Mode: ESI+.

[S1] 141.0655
- 81.045; 100 C4H5N2+ (loss of C2H4O2)
- 95.061; 84 C5H7N2+ (loss of CH2O2)
- 93.046; 27 C5H5N2+ (loss of CH4O2)
- 121.040; 26
- 123.056; 19 C6H7N2O+ (loss of H2O)
- 96.067; 18
- 82.051; 15
- 68.050; 14 C4H6N+ (loss of C2H3NO2)
- 141.067; 12 C6H9N2O2+ (precursor)
- 94.050; 8
- 84.081; 6
- 100.872; 5
Assignment: Tentatively imidazole propionate, O=C(O)CCc1c[nH]cn1 (C6H8N2O2, [M+H]+). Class: Azoles. Estimated probability 0.69. Retention time: 16 s.
Possible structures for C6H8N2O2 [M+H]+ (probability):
- imidazole propionate, O=C(O)CCc1c[nH]cn1: 69%
- other: 31%

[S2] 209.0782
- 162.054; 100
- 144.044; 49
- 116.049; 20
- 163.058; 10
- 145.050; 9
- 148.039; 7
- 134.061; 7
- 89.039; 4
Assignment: Not annotated. Retention time: 107 s.

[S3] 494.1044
- 269.075; 100
- 414.149; 32 C21H24N3O4S+ (loss of SO3)
- 270.077; 20
- 295.091; 17
- 494.104; 11 C21H24N3O7S2+ (precursor)
- 415.150; 10
- 349.030; 9
- 172.096; 7 C8H14NO3+
- 237.102; 6
- 296.092; 5
- 226.032; 5
- 271.074; 4
Assignment: C21H24N3O7S2+; most likely C21H23N3O7S2 as [M+H]+. No structure assigned. Estimated probability 0.81. Retention time: 189 s.

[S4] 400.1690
- 269.074; 100 C15H13N2OS+
- 270.077; 21
- 295.090; 21 C17H15N2OS+
- 226.032; 17 C13H8NOS+
- 237.103; 14
- 400.168; 12 C21H26N3O3S+ (precursor)
- 158.117; 9 C8H16NO2+
- 236.093; 8
- 208.102; 5 C8H18NO3S+
- 271.071; 4
Assignment: Tentatively 7-Hydroxy Quetiapine, OCCOCCN1CCN(C2=Nc3ccc(O)cc3Sc3ccccc32)CC1 (C21H25N3O3S, [M+H]+). Class: Benzothiazepines. Estimated probability 0.68. Retention time: 191 s.
Possible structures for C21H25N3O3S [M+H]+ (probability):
- 7-Hydroxy Quetiapine, OCCOCCN1CCN(C2=Nc3ccc(O)cc3Sc3ccccc32)CC1: 68%
- Quetiapine Sulfoxide, [O-][S+]1c2ccccc2N=C(N2CCN(CCOCCO)CC2)c2ccccc21: 6%
- OCCOCCN1CCN(C2=Nc3cc(O)ccc3Sc3ccccc32)CC1: 4%
- other: 22%

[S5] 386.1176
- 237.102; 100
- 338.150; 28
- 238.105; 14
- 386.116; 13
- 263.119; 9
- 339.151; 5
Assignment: Formula candidates: C19H20N3O4S+ (95% of fragment height). If right, neutral C19H19N3O4S, [M+H]+. Retention time: 195 s.

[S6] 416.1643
- 237.102; 100
- 368.197; 19 C21H26N3O3+ (loss of OS)
- 238.105; 17
- 269.074; 10 C15H13N2OS+
- 263.117; 9 C17H15N2O+
- 416.160; 7 C21H26N3O4S+ (precursor)
- 285.069; 6 C15H13N2O2S+
- 369.200; 6
- 158.119; 5 C8H16NO2+
Assignment: Tentatively O=S1c2cc(O)ccc2N=C(N2CCN(CCOCCO)CC2)c2ccccc21 (C21H25N3O4S, [M+H]+). Class: Benzothiazepines. Estimated probability 0.53. Retention time: 202 s.
Possible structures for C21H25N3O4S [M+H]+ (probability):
- O=S1c2cc(O)ccc2N=C(N2CCN(CCOCCO)CC2)c2ccccc21: 53%
- O=S1c2ccccc2N=C(N2CCN(CCOCCO)CC2)c2cc(O)ccc21 (in silico): 3%
- other: 44%

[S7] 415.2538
- 89.060; 100 C4H9O2+ (piece *CCOCCO)
- 133.086; 91 C6H13O3+ (piece *CCOCCOCCO)
- 177.113; 16 C8H17O4+ (piece *CCOCCOCCOCCO)
- 269.076; 9
- 87.046; 7
- 131.070; 5 C6H11O3+
- 237.105; 5
- 202.109; 5
- 134.089; 5
- 90.062; 5
- 295.091; 5
Assignment: [M+H]+ of C18H38O10, probably Nonaethylene glycol, OCCOCCOCCOCCOCCOCCOCCOCCOCCO. A better scan would help confirm this. Estimated probability 0.90. Retention time: 209 s.
Possible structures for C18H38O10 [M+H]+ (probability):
- Nonaethylene glycol, OCCOCCOCCOCCOCCOCCOCCOCCOCCO: 90%
- other: 10%

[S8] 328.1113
- 226.032; 100 C13H8NOS+
- 243.058; 38 C13H11N2OS+ (loss of C4H7NO)
- 328.111; 28 C17H18N3O2S+ (precursor)
- 86.061; 19 C4H8NO+
- 227.034; 12
- 269.074; 11 C15H13N2OS+ (loss of C2H5NO)
- 221.110; 10
- 286.099; 9 C15H16N3OS+ (loss of C2H2O)
- 198.039; 8 C12H8NS+
- 109.051; 7
- 236.026; 7
- 244.062; 6
- 310.099; 6 C17H16N3OS+ (loss of H2O)
- 236.097; 5
- 228.035; 5
- 211.087; 5 C13H11N2O+
- 245.061; 5
Assignment: C17H18N3O2S+; most likely C17H17N3O2S as [M+H]+. No structure assigned. Estimated probability 0.89. Retention time: 216 s.

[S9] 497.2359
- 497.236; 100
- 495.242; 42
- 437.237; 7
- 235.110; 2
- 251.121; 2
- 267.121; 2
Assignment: Ion formula probably C20H42KO11+. Another ion of the same compound would help confirm this. Retention time: 217 s.

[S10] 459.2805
- 133.085; 100 C6H13O3+
- 89.060; 97 C4H9O2+
- 177.112; 15 C8H17O4+
- 120.081; 9
- 271.123; 8
- 129.103; 8
- 201.126; 5 C14H17O+
- 197.076; 5
- 134.087; 5
- 90.066; 5
- 70.067; 5
- 98.978; 4
- 195.116; 4 C15H15+
- 139.007; 4
- 196.111; 4
- 229.157; 4 C16H21O+
- 110.072; 4
Assignment: Tentatively decaethylene glycol, OCCOCCOCCOCCOCCOCCOCCOCCOCCOCCO (C20H42O11, [M+H]+). Estimated probability 0.68. Retention time: 217 s.
Possible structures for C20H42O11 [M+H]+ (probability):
- decaethylene glycol, OCCOCCOCCOCCOCCOCCOCCOCCOCCOCCO: 68%
- other: 32%

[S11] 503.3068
- 89.060; 100 C4H9O2+ (piece *CCOCCO)
- 133.087; 85 C6H13O3+ (piece *CCOCCOCCO)
- 177.113; 22 C8H17O4+ (piece *CCOCCOCCOCCO)
- 87.045; 9 C4H7O2+
- 90.063; 7
- 134.090; 7
- 243.061; 7
- 312.117; 6
- 116.071; 5
- 178.113; 5
- 201.121; 5
- 295.148; 5
- 120.081; 5
- 169.134; 5
- 251.124; 4
- 277.109; 4
- 209.076; 4
- 229.161; 4 C16H21O+
Assignment: [M+H]+ of C22H46O12, probably undecaethylene glycol, OCCOCCOCCOCCOCCOCCOCCOCCOCCOCCOCCO. A better scan would help confirm this. Estimated probability 0.79. Retention time: 224 s.
Possible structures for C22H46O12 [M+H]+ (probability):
- undecaethylene glycol, OCCOCCOCCOCCOCCOCCOCCOCCOCCOCCOCCO: 79%
- other: 21%

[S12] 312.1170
- 221.108; 100 C15H13N2+ (loss of C2H5NOS)
- 264.150; 49 C17H18N3+ (loss of OS)
- 195.092; 17
- 222.111; 14
- 312.118; 10 C17H18N3OS+ (precursor)
- 265.151; 8
- 198.037; 8 C12H8NS+
- 247.123; 6 C17H15N2+ (loss of H3NOS)
- 228.048; 5 C13H10NOS+ (piece *C1=Nc2ccccc2S(=O)c2ccccc21)
Assignment: [M+H]+ of C17H17N3OS, probably 6-piperazin-1-ylbenzo[b][1,4]benzothiazepine 11-oxide, O=S1c2ccccc2N=C(N2CCNCC2)c2ccccc21. Class: Benzothiazepines. Estimated probability 0.75. Retention time: 232 s.
Possible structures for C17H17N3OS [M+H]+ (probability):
- 6-piperazin-1-ylbenzo[b][1,4]benzothiazepine 11-oxide, O=S1c2ccccc2N=C(N2CCNCC2)c2ccccc21: 75%
- other: 25%

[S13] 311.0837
- 156.078; 100
- 108.045; 43 C6H6NO+
- 156.012; 34 C6H6NO2S+
- 92.050; 20 C6H6N+
- 311.084; 14 C12H15N4O4S+ (precursor)
- 154.062; 11
- 173.060; 10
- 245.105; 9 C12H13N4O2+ (loss of H2O2S)
- 218.025; 8
- 155.070; 6 C8H11O3+
- 157.081; 6
- 230.082; 5
- 127.051; 4 C5H7N2O2+
Assignment: Composition C12H15N4O4S+; not identified further. Class: Benzene and substituted derivatives. A better scan would help confirm this. Estimated probability 0.90. Retention time: 261 s.

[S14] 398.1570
- 253.081; 100 C15H13N2S+
- 221.109; 32
- 279.098; 30 C17H15N2S+
- 398.157; 17 C21H24N3O3S+ (precursor)
- 254.084; 17
- 210.039; 15 C13H8NS+ (piece *C1=Nc2ccccc2Sc2ccccc21)
- 172.098; 9 C8H14NO3+
- 247.126; 8
- 280.101; 6
- 222.113; 5
- 255.080; 5
Assignment: [M+H]+ of C21H23N3O3S, probably O=C(O)COCCN1CCN(C2=Nc3ccccc3Sc3ccccc32)CC1. Class: Benzothiazepines. Estimated probability 0.74. Retention time: 262 s.
Possible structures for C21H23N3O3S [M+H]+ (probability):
- O=C(O)COCCN1CCN(C2=Nc3ccccc3Sc3ccccc32)CC1: 74%
- other: 26%

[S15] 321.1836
- 168.104; 100
- 150.092; 89 C9H12NO+
- 108.082; 81 C7H10N+
- 136.077; 73 C8H10NO+
- 178.087; 34 C10H12NO2+
- 126.092; 32 C7H12NO+
- 196.099; 16 C10H14NO3+
- 83.086; 14 C6H11+
- 169.105; 14
- 233.166; 12 C14H21N2O+ (loss of C3H4O3)
- 265.110; 9
- 209.081; 9
- 235.135; 9
- 203.103; 9 C8H15N2O4+
- 275.179; 8
- 261.164; 8
- 285.170; 7
- 121.102; 7 C9H13+
Assignment: C17H25N2O4+; most likely C17H24N2O4 as [M+H]+. No structure assigned. Estimated probability 0.87. Retention time: 267 s.

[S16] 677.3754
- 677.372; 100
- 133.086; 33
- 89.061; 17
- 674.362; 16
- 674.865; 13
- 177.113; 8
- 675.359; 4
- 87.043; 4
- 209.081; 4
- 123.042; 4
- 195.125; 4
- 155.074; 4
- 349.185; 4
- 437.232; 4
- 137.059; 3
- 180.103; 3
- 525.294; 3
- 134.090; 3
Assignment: Small ions: 89.061 C4H9O2+, 87.043 C4H7O2+. Retention time: 267 s.

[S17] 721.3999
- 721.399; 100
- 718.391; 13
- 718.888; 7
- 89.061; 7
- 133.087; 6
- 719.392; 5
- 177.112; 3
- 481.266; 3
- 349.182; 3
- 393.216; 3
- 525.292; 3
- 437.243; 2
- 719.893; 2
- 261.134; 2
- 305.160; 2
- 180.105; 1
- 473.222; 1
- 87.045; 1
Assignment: Small ions: 89.061 C4H9O2+, 87.045 C4H7O2+. Retention time: 270 s.

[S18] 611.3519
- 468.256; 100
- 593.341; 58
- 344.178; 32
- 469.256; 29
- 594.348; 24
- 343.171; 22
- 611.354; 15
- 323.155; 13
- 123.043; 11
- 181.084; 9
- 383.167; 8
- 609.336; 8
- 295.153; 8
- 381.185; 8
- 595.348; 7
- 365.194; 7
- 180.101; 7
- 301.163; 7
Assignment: Formula candidates: C31H51N2O10+ (93% of fragment height). Under C31H51N2O10+: assigned ions: 593.341 C31H49N2O9+, 468.256 C24H38NO8+, 381.185 C15H29N2O9+, 343.171 C12H27N2O9+, 323.155 C23H19N2+, 180.101 C10H14NO2+. Mass differences fit H2O to 593.341. Retention time: 271 s.

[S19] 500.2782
- 500.278; 100
- 380.330; 76 C25H43NNa+
- 381.332; 23
- 382.336; 4
Assignment: Ion formula probably C27H43NNaO4S+. Estimated probability 0.64. Retention time: 297 s.
Possible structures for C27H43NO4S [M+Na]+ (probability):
- CC1CCC2C(C)C3C(CC4C5CC=C6CC(OS(=O)(=O)O)CCC6(C)C5CCC43C)N2C1 (in silico): 12%
- other: 88%

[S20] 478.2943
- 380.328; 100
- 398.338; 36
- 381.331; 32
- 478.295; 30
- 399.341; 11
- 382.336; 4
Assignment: Ion formula probably C27H44NO4S+. Retention time: 298 s.

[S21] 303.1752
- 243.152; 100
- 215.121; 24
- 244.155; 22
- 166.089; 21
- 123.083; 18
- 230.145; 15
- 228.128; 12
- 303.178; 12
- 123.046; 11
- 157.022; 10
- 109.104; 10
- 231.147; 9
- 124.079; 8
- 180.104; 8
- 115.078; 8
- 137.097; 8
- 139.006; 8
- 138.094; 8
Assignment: Mass differences fit C2H4O2 to 243.152. Retention time: 320 s.

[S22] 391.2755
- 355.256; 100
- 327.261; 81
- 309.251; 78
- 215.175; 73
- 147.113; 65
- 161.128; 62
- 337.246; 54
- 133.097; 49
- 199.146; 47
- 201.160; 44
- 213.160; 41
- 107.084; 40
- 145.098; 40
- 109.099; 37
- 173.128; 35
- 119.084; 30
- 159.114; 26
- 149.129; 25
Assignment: Mass differences fit 2 H2O to 355.256, 3 H2O to 337.246, CH2O2 + H2O to 327.261. Retention time: 358 s.

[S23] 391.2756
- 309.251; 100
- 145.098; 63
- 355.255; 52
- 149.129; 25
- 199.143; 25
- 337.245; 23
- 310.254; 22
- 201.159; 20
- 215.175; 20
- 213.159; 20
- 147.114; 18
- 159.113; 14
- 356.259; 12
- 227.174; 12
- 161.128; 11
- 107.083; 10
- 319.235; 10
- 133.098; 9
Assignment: Mass differences fit 2 H2O to 355.255, 3 H2O to 337.245. Retention time: 367 s.

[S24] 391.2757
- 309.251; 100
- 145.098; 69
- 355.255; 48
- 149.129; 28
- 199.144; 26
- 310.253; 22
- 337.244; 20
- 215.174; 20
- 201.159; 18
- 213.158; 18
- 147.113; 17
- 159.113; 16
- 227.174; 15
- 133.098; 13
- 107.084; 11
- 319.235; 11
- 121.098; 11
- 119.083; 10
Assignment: Mass differences fit 2 H2O to 355.255, 3 H2O to 337.244. Retention time: 369 s.

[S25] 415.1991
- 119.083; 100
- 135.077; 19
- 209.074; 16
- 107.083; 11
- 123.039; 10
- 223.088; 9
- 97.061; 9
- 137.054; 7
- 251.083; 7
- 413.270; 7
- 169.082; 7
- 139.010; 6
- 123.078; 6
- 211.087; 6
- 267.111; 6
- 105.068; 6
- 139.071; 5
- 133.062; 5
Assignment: Formula candidates: C19H32N2O6P+ (87% of fragment height). Retention time: 379 s.

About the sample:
Organism or sample type: Homo sapiens
MS platform: maXis
Method: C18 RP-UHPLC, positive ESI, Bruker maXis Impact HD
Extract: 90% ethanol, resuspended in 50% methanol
Material: feces (swab extract)
Dataset: feeding study
Repository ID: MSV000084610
